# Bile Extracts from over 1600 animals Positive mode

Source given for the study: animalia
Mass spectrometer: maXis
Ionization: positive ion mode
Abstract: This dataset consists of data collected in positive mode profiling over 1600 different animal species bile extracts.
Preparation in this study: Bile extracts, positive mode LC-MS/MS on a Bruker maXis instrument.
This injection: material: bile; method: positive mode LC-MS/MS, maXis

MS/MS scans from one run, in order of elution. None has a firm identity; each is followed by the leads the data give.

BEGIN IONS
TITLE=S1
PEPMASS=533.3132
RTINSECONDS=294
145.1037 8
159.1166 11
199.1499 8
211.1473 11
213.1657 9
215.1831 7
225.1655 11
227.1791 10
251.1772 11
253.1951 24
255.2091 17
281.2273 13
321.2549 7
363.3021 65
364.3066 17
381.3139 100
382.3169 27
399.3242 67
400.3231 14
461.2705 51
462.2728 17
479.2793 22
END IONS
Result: Ion formula C27H49O8S+; adduct and structure open. Some main peaks are unassigned, so the spectrum may be mixed.

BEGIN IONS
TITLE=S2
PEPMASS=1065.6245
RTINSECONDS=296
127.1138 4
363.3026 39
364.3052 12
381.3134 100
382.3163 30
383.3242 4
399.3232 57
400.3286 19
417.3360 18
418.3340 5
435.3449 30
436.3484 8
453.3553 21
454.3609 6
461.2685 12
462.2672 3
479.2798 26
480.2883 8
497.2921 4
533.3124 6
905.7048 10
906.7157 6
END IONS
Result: Ion formula probably C54H97O16S2+. Confidence 0.65.
Peak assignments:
  m/z 435.3449 C27H47O4+
  m/z 399.3232 C27H43O2+
  m/z 381.3134 C27H41O+
  m/z 363.3026 C27H39+

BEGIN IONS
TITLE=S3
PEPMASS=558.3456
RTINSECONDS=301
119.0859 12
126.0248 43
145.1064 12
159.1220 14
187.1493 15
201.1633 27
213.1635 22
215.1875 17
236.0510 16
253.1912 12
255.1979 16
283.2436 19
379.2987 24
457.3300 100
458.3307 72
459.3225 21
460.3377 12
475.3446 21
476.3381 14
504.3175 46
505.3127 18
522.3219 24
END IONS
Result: Ion formula probably C29H52NO7S+. Confidence 0.65.
Possible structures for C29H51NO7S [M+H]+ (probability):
  CC(CCCC(C)C1CCC2C3C(O)CC4CC(O)CCC4(C)C3CC(O)C12C)C(=O)NCCS(=O)(=O)O: 22%
  CC(CCCC(C)C1CCC2C3C(O)CC4CC(O)CC(O)C4(C)C3CCC12C)C(=O)NCCS(=O)(=O)O: 4%
  CC(C)C(CS(=O)(=O)O)NC(=O)CCC(C)C1CCC2C3C(O)CC4CC(O)CCC4(C)C3CC(O)C12C: 4%
  CCC1C(O)C2C(CC(O)C3(C)C(C(C)CCC(=O)N(C)CCS(=O)(=O)O)CCC23)C2(C)CCC(O)CC12: 3%
  not listed: 67%
Peak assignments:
  m/z 522.3219 C29H48NO5S+ loss of 2 H2O
  m/z 504.3175 C29H46NO4S+ loss of 3 H2O
  m/z 458.3307 C25H48NO4S+
  m/z 213.1635 C16H21+
  m/z 201.1633 C15H21+
  m/z 187.1493 C14H19+
  m/z 119.0859 C9H11+

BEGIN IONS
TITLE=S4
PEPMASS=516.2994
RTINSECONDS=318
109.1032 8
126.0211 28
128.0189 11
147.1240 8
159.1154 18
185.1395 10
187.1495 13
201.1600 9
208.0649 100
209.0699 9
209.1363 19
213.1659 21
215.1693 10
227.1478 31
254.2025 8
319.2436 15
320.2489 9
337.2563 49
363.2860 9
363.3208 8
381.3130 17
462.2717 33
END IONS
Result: Likely Taurocholic acid, CC(CCC(=O)NCCS(=O)(=O)O)C1CCC2C3C(O)CC4CC(O)CCC4(C)C3CC(O)C12C or a close isomer (C26H45NO7S, [M+H]+). Class: Steroids and steroid derivatives. Confidence 0.78.
Possible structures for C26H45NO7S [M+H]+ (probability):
  CC(CCC(=O)NCCS(=O)(=O)O)C1C(O)CC2C3C(O)CC4CC(O)CCC4(C)C3CCC21C: 26%
  CC(CCC(=O)NCCS(=O)(=O)O)C1CCC2C3(O)CCC4CC(O)CCC4(C)C3CC(O)C12C: 11%
  CC(CCC(=O)NCCS(=O)(=O)O)C1CCC2(O)C3C(O)CC4CC(O)CCC4(C)C3CCC12C: 6%
  Taurocholic acid, CC(CCC(=O)NCCS(=O)(=O)O)C1CCC2C3C(O)CC4CC(O)CCC4(C)C3CC(O)C12C: 6%
  not listed: 51%
Peak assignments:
  m/z 363.2860 C23H39O3+
  m/z 227.1478 C13H23OS+
  m/z 213.1659 C13H25S+
  m/z 208.0649 C7H14NO4S+
  m/z 159.1154 C12H15+
  m/z 128.0189 CH6NO6+
  m/z 126.0211 C2H8NO3S+

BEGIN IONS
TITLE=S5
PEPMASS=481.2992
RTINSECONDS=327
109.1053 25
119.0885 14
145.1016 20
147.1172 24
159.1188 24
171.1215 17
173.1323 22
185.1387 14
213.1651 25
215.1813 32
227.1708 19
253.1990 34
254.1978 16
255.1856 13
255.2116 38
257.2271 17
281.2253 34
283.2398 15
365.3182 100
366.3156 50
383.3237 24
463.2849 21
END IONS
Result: Ion C27H45O5S+, likely [M+H-2H2O]+ of C27H48O7S; structure open. Class: Steroids and steroid derivatives. This scan alone may not settle the call. Confidence 0.77.
Peak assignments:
  m/z 463.2849 C27H43O4S+ loss of H2O
  m/z 283.2398 C21H31+
  m/z 281.2253 C21H29+
  m/z 253.1990 C16H29S+
  m/z 215.1813 C13H27S+
  m/z 173.1323 C13H17+
  m/z 171.1215 C10H19S+
  m/z 159.1188 C9H19S+
  m/z 147.1172 C11H15+
  m/z 145.1016 C11H13+
  m/z 119.0885 C6H15S+

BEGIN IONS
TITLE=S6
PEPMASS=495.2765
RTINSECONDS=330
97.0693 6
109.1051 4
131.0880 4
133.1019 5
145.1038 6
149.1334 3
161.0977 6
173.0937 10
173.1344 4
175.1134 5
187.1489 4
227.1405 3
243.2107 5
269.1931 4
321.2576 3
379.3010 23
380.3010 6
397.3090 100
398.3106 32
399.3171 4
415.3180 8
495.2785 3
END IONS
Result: Ion formula probably C27H43O6S+. Confidence 0.65.
Peak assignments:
  m/z 495.2785 C27H43O6S+ precursor
  m/z 415.3180 C27H43O3+ loss of SO3
  m/z 397.3090 C27H41O2+ loss of H2O4S
  m/z 379.3010 C24H43OS+
  m/z 269.1931 C16H29OS+
  m/z 243.2107 C18H27+
  m/z 175.1134 C9H19OS+
  m/z 173.1344 C10H21S+
  m/z 145.1038 C8H17S+
  m/z 133.1019 C10H13+
  m/z 131.0880 C7H15S+

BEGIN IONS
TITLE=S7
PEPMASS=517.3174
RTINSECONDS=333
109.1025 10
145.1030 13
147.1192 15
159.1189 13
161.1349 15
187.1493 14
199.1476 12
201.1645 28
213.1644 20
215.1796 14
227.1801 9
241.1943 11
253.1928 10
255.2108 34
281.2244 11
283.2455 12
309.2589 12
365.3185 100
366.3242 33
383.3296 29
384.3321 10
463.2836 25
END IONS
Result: Ion C27H49O7S+, likely [M+H]+ of C27H48O7S; structure open. Class: Steroids and steroid derivatives. Confidence 0.95.
Peak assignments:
  m/z 463.2836 C27H43O4S+ loss of 3 H2O
  m/z 309.2589 C20H37S+
  m/z 283.2455 C18H35S+
  m/z 281.2244 C21H29+
  m/z 255.2108 C19H27+
  m/z 253.1928 C19H25+
  m/z 241.1943 C18H25+
  m/z 227.1801 C17H23+
  m/z 215.1796 C16H23+
  m/z 213.1644 C16H21+
  m/z 201.1645 C15H21+
  m/z 199.1476 C15H19+
  m/z 187.1493 C14H19+
  m/z 161.1349 C9H21S+
  m/z 159.1189 C9H19S+
  m/z 147.1192 C8H19S+
  m/z 145.1030 C8H17S+
  m/z 109.1025 C8H13+

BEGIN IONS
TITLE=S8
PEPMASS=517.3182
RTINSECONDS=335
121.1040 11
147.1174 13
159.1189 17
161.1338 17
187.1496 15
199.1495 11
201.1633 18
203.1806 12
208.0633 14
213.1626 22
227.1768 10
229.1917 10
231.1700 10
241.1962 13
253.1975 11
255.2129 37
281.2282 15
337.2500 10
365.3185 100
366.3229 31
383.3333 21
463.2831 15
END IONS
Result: Ion C27H49O7S+, likely [M+H]+ of C27H48O7S; structure open. Class: Steroids and steroid derivatives. Confidence 0.94.
Peak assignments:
  m/z 463.2831 C27H43O4S+ loss of 3 H2O
  m/z 383.3333 C24H47OS+
  m/z 337.2500 C24H33O+
  m/z 255.2129 C16H31S+
  m/z 253.1975 C16H29S+
  m/z 213.1626 C16H21+
  m/z 201.1633 C15H21+
  m/z 159.1189 C9H19S+
  m/z 147.1174 C11H15+
